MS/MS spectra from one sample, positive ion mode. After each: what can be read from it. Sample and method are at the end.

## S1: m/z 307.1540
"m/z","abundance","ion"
"57.0701","0.04","C4H9+"
"99.0441","0.39","C5H7O2+"
"113.0599","0.44","C6H9O2+"
"141.0544","0.08","C7H9O3+"
"141.0909","0.02",""
"173.0957","0.02",""
"201.0914","0.12","C13H13O2+"
"207.1021","0.07","C12H15O3+"
"215.1065","0.04",""
"233.1176","0.10","C14H17O3+"
"251.0470","1.00",""
"275.1280","0.38","C16H19O4+"
"289.1457","0.03",""
"304.3448","0.06",""
Annotation: Tentative composition C17H23O5+. The call may need more than this one scan. (p = 0.64). Retention 2.4 min.

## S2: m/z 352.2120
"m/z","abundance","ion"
"99.0443","0.30","C5H7O2+"
"101.0597","0.16","C5H9O2+"
"113.0598","0.24","C6H9O2+"
"117.9767","0.05",""
"141.0546","0.08","C7H9O3+"
"192.9749","0.04",""
"201.0905","0.07",""
"207.1025","0.07","C12H15O3+"
"233.1175","0.21","C14H17O3+"
"275.1281","1.00","C16H19O4+"
"279.0937","0.06",""
"304.3300","0.06",""
"304.3644","0.10",""
"307.1547","0.17","C17H23O5+"
Annotation: Tentative composition C19H30NO5+. (p = 0.72). Retention 2.5 min.

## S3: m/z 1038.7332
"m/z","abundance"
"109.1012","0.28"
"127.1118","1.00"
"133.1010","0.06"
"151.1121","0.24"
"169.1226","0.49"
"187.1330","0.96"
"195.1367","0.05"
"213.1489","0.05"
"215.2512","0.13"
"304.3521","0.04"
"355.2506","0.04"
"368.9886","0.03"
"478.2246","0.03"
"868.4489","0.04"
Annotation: Fragments with one fitting formula: 169.1226 C10H17O2+, 151.1121 C10H15O+, 133.1010 C10H13+, 127.1118 C8H15O+, 109.1012 C8H13+. Formula: undetermined. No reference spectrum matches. Retention 2.2 min.

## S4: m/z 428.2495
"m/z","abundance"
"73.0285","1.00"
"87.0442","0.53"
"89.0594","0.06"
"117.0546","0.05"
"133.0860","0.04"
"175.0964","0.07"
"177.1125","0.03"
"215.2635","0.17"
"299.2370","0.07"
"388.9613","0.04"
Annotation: Candidate ion formulas, none certain: C18H38NO10+ 0.79. The first would be C18H34O10 as [M+NH4]+. If C18H38NO10+: main product ions: 175.0964 C8H15O4+, 133.0860 C6H13O3+, 117.0546 C5H9O3+, 89.0594 C4H9O2+, 87.0442 C4H7O2+, 73.0285 C3H5O2+. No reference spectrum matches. Retention 2.4 min.

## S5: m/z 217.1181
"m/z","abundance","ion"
"59.0495","0.04",""
"75.0444","0.04","C3H7O2+"
"83.0492","0.58","C5H7O+"
"96.0808","0.10","C6H10N+"
"98.0601","1.00","C5H8NO+"
"111.0680","0.22",""
"125.0970","0.04",""
"138.0916","0.80","C8H12NO+"
"154.1224","0.03",""
"155.1068","0.05",""
"156.1023","0.09","C8H14NO2+"
"172.0971","0.17","C8H14NO3+"
"215.2528","0.09",""
"217.1210","0.05","C9H17N2O4+ (precursor)"
Annotation: Tentative composition C9H17N2O4+. The call may need more than this one scan. (p = 0.76). Retention 2.5 min.

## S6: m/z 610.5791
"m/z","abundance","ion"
"255.2314","0.04",""
"259.1821","0.02",""
"283.2632","1.00","C18H35O2+"
"283.2989","0.03",""
"304.3323","0.05",""
"304.3669","0.03",""
"311.2953","0.04",""
"430.1615","0.02",""
"594.2336","0.02",""
"610.5753","0.22","C38H76NO4+ (precursor)"
Annotation: Tentative composition C38H76NO4+. (p = 0.82). Retention 2.4 min.
Possible structures for C38H76NO4 [M]+ (probability): bis(2-hexadecanoyloxyethyl)-dimethylazanium, CCCCCCCCCCCCCCCC(=O)OCC[N+](C)(C)CCOC(=O)CCCCCCCCCCCCCCC (36%); other (64%)

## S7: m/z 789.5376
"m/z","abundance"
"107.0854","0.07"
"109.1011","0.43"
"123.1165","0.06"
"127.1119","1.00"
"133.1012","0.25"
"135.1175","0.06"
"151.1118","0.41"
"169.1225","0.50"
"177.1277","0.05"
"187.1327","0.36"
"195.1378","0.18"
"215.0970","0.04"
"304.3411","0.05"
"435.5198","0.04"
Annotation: Fragments with one fitting formula: 169.1225 C10H17O2+, 151.1118 C10H15O+, 135.1175 C10H15+, 133.1012 C10H13+, 127.1119 C8H15O+, 123.1165 C9H15+, 109.1011 C8H13+, 107.0854 C8H11+. Formula: undetermined. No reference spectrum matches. Retention 2.4 min.

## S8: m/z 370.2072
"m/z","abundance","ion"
"73.0285","1.00","C3H5O2+"
"74.0000","0.02",""
"87.0442","0.23","C4H7O2+"
"89.0597","0.15","C4H9O2+"
"117.0547","0.04","C5H9O3+"
"133.0860","0.14","C6H13O3+"
"177.1127","0.04",""
"190.9479","0.02",""
"205.1064","0.06","C9H17O5+"
"213.2572","0.03",""
"215.2710","0.13",""
"275.8044","0.03",""
"304.3560","0.05",""
Annotation: C15H32NO9+; most likely C15H28O9 as [M+NH4]+. No structure assigned. (p = 0.77). Retention 2.4 min.

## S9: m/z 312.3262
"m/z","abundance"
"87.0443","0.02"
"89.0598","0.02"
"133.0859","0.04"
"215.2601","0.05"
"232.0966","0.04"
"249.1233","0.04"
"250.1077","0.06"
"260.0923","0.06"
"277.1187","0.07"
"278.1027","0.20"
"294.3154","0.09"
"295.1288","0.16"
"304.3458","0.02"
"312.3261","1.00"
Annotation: Losses from the precursor: H2O to 294.3154. Fragments with one fitting formula: 89.0598 C4H9O2+, 87.0443 C4H7O2+. Formula: undetermined. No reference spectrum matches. Retention 2.3 min.

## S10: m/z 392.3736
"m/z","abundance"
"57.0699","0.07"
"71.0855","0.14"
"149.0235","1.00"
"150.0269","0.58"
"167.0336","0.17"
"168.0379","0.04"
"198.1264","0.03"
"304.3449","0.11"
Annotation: Tentative composition C22H50NO4+. The call may need more than this one scan. Retention 2.3 min.

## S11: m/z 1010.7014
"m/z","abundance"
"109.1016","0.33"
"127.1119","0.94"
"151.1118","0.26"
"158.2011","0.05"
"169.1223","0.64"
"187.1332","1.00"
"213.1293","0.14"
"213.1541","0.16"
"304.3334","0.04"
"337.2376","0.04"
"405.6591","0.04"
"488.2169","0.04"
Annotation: Fragments with one fitting formula: 151.1118 C10H15O+, 127.1119 C8H15O+, 109.1016 C8H13+. Formula: undetermined. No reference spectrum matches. Retention 2.3 min.

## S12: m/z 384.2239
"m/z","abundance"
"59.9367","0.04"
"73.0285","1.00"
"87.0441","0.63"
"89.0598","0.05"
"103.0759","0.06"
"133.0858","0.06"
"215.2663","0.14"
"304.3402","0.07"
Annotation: Candidate ion formulas, none certain: C16H34NO9+ 0.67. The first would be C16H30O9 as [M+NH4]+. If C16H34NO9+: fragment formulas: 133.0858 C6H13O3+, 103.0759 C5H11O2+, 89.0598 C4H9O2+, 87.0441 C4H7O2+, 73.0285 C3H5O2+. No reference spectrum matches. Retention 2.4 min.

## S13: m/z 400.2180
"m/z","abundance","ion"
"73.0284","1.00","C3H5O2+"
"87.0441","0.08","C4H7O2+"
"89.0599","0.67","C4H9O2+"
"123.8589","0.06",""
"133.0857","0.63","C6H13O3+"
"177.1125","0.11","C8H17O4+"
"183.1465","0.06",""
"189.1276","0.07","C13H17O+"
"215.2656","0.26",""
"303.8327","0.06",""
"304.3427","0.09",""
"327.2019","0.26","C14H31O8+"
"358.2858","0.06",""
Annotation: Tentative composition C16H34NO10+. (p = 0.65). Retention 2.4 min.
Possible structures for C16H30O10 [M+NH4]+ (probability): O=C(O)CCOCCOCCOCCOCCOCCOCCC(=O)O (38%); O=COCCOCCOCCOCCOCCOCCOCCOC=O (in silico) (3%); other (59%)

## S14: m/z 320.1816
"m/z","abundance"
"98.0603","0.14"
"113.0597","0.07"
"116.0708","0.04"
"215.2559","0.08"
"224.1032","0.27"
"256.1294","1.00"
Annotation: Candidate ion formulas, none certain: C13H26N3O6+ 0.73; C15H31NO2PS+ 0.15. The first would be C13H25N3O6 as [M+H]+. If C13H26N3O6+: peaks explained: 256.1294 C11H18N3O4+, 224.1032 C10H14N3O3+, 116.0708 C5H10NO2+, 113.0597 C6H9O2+, 98.0603 C5H8NO+. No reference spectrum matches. Retention 2.5 min.

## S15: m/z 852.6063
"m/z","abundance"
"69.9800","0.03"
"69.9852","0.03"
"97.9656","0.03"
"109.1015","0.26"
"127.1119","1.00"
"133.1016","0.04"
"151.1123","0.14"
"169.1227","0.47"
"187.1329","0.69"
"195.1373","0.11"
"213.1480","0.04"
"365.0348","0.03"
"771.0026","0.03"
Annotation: Fragments with one fitting formula: 169.1227 C10H17O2+, 151.1123 C10H15O+, 127.1119 C8H15O+, 109.1015 C8H13+. Formula: undetermined. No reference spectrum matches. Retention 2.4 min.

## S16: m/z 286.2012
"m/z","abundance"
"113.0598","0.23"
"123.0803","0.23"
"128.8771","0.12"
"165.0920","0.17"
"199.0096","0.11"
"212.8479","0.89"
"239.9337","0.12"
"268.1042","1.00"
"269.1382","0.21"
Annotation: Tentative composition C15H28NO4+. Retention 2.5 min.

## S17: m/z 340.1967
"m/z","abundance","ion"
"73.0286","0.87","C3H5O2+"
"87.0442","1.00","C4H7O2+"
"89.0600","0.06","C4H9O2+"
"101.0598","0.33","C5H9O2+"
"154.9658","0.05",""
"198.9218","0.05",""
"213.8768","0.33",""
"267.8703","0.05",""
"304.3493","0.09",""
Annotation: C14H30NO8+; most likely C14H26O8 as [M+NH4]+. No structure assigned. (p = 0.79). Retention 2.4 min.
Possible structures for C14H26O8 [M+NH4]+ (probability): CC(=O)OCCOCCOCCOCCOCCOC(C)=O (13%); O=CCOCCOCCOCCOCCOCCOCC=O (6%); CCOC(=O)CCOCCOCCOCCOCCC(=O)O (5%); O=C(O)CCOCCOCCOCCOCCC1OCCO1 (4%); other (72%)

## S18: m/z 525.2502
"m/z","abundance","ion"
"58.0651","0.03",""
"179.8858","0.03",""
"215.2510","0.14",""
"268.3001","0.12",""
"296.3325","0.06",""
"404.3373","0.03",""
"445.2934","1.00","C22H46KO6+"
"467.9754","0.03",""
"507.5743","0.03",""
Annotation: Tentatively C12-alkyl-5-ethoxy-sulfate, CCCCCCCCCCCCOCCOCCOCCOCCOCCOS(=O)(=O)O or a related isomer (C22H46O9S, [M+K]+). This ion alone may not settle the call. (p = 0.53). Retention 2.3 min.

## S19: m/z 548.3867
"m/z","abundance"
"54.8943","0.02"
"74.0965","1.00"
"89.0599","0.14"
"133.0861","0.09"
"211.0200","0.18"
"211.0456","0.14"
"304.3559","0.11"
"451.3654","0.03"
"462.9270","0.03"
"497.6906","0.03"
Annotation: Fragments with one fitting formula: 133.0861 C6H13O3+, 89.0599 C4H9O2+, 74.0965 C4H12N+. Formula: undetermined. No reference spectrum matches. Retention 2.4 min.

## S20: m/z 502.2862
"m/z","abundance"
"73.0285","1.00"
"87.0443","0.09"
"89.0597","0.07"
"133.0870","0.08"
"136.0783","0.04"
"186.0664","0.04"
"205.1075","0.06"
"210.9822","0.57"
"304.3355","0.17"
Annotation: Fragments with one fitting formula: 89.0597 C4H9O2+, 87.0443 C4H7O2+, 73.0285 C3H5O2+. Formula: undetermined. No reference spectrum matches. Retention 2.5 min.

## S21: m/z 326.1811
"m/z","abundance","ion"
"73.0285","1.00","C3H5O2+"
"87.0441","0.35","C4H7O2+"
"89.0598","0.18","C4H9O2+"
"117.0545","0.05","C5H9O3+"
"133.0857","0.12","C6H13O3+"
"151.0977","0.04",""
"172.1344","0.03",""
"175.0965","0.05","C8H15O4+"
"205.1071","0.04",""
"215.2623","0.15",""
"253.1635","0.03",""
"304.3517","0.05",""
Annotation: Tentative composition C13H28NO8+. (p = 0.64). Retention 2.4 min.
Possible structures for C13H24O8 [M+NH4]+ (probability): O=CCOCCOCCOCCOCCOCCOC=O (in silico) (10%); other (90%)

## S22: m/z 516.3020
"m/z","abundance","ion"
"73.0285","1.00","C3H5O2+"
"87.0440","0.36","C4H7O2+"
"89.0595","0.08","C4H9O2+"
"115.8838","0.03",""
"129.0893","0.04",""
"133.0854","0.08","C6H13O3+"
"161.0805","0.05","C7H13O4+"
"205.1070","0.04","C9H17O5+"
"205.9445","0.04",""
"211.9760","0.35",""
"242.0363","0.04",""
"304.3334","0.05",""
"304.3678","0.04",""
"312.0467","0.04",""
Annotation: Tentative composition C22H46NO12+. The call may need more than this one scan. (p = 0.70). Retention 2.5 min.

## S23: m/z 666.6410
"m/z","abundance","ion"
"152.1843","0.02",""
"201.1835","0.02",""
"210.9849","0.26",""
"259.0598","0.02",""
"304.3563","0.08",""
"311.2945","1.00","C20H39O2+"
"417.3083","0.02",""
"660.8832","0.02",""
"666.6352","0.21","C42H84NO4+ (precursor)"
Annotation: Tentative composition C42H84NO4+. Likely class: Fatty Acyls. (p = 0.83). Retention 2.3 min.

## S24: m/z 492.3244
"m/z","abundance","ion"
"92.0302","0.06",""
"211.1546","0.59",""
"304.3331","0.08",""
"304.3673","0.09",""
"363.1721","1.00","C20H28O4P+"
"419.2358","0.41","C24H36O4P+"
"430.1036","0.07",""
Annotation: Tentative composition C28H47NO4P+. (p = 0.70). Retention 2.4 min.
Possible structures for C28H43O4P [M+NH4]+ (probability): bis(2,4-ditert-butylphenyl) hydrogen phosphate, CC(C)(C)c1ccc(OP(=O)(O)Oc2ccc(C(C)(C)C)cc2C(C)(C)C)c(C(C)(C)C)c1 (46%); other (54%)

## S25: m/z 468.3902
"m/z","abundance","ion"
"57.0701","0.06","C4H9+"
"71.0856","0.16","C5H11+"
"85.1012","0.16","C6H13+"
"89.0598","1.00",""
"99.1172","0.05","C7H15+"
"117.0908","0.04","C6H13O2+"
"133.0861","0.67",""
"136.9460","0.04",""
"177.1138","0.28",""
"177.1284","0.05","C12H17O+"
"282.9637","0.04",""
"283.1766","0.06","C12H27O7+"
"304.3311","0.17",""
Annotation: Tentatively Hexaethylene glycol monododecyl ether, CCCCCCCCCCCCOCCOCCOCCOCCOCCOCCO or a related isomer (C24H50O7, [M+NH4]+). Likely class: Organooxygen compounds. (p = 0.54). Retention 2.3 min.
Possible structures for C24H50O7 [M+NH4]+ (probability): Hexaethylene glycol monododecyl ether, CCCCCCCCCCCCOCCOCCOCCOCCOCCOCCO (54%); other (46%)

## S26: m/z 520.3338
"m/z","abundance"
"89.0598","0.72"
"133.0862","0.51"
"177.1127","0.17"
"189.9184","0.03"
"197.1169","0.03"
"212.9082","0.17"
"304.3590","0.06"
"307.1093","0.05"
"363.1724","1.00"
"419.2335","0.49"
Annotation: Composition C22H50NO12+; not identified further. Retention 2.4 min.

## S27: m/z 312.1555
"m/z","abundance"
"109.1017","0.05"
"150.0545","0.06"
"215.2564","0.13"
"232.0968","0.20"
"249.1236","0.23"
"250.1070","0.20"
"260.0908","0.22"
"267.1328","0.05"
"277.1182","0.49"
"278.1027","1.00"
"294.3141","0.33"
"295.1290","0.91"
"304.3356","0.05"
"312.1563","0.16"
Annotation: Losses from the precursor: NH3 to 295.1290, H2O + NH3 to 277.1182. Candidate ion formulas, none certain: C14H22N3O5+ 0.91. The first would be C14H21N3O5 as [M+H]+. If C14H22N3O5+: fragments: 295.1290 C14H19N2O5+, 277.1182 C14H17N2O4+, 250.1070 C13H16NO4+, 249.1236 C13H17N2O3+, 232.0968 C13H14NO3+, 150.0545 C8H8NO2+, 109.1017 C8H13+. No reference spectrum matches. Retention 2.3 min.

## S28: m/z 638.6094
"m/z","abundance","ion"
"63.0626","0.03",""
"215.2433","0.11",""
"256.9297","0.04",""
"267.7680","0.03",""
"283.2628","1.00","C18H35O2+"
"283.2948","0.05",""
"298.7907","0.03",""
"304.3394","0.03",""
"311.2942","0.98","C20H39O2+"
"331.7531","0.03",""
"638.6084","0.47","C40H80NO4+ (precursor)"
Annotation: Tentative composition C40H80NO4+. (p = 0.86). Retention 2.3 min.

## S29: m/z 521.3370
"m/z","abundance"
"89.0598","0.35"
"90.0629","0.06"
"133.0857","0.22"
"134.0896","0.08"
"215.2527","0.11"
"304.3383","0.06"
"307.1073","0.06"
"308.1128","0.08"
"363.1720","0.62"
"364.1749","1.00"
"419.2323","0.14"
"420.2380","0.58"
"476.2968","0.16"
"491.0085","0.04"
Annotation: Tentative composition C22H50NO12+. The selected precursor is its M+1 isotope peak. Retention 2.5 min.

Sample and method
Source: Komagataella phaffii
Acquired on: Q Exactive HF
Preparation in this study: Yeast lipid extract; 2D LC with HILIC (BEH Amide) void volume passed to RP (HSS T3) column; Q Exactive HF, data-dependent MS/MS, positive mode.
Sample: material: yeast cells lipid extract; method: 2D HILIC-RP LC-MS/MS, positive mode, Q Exactive HF, data-dependent
Study: Komagataella phaffii lipids 2D RP HILIC
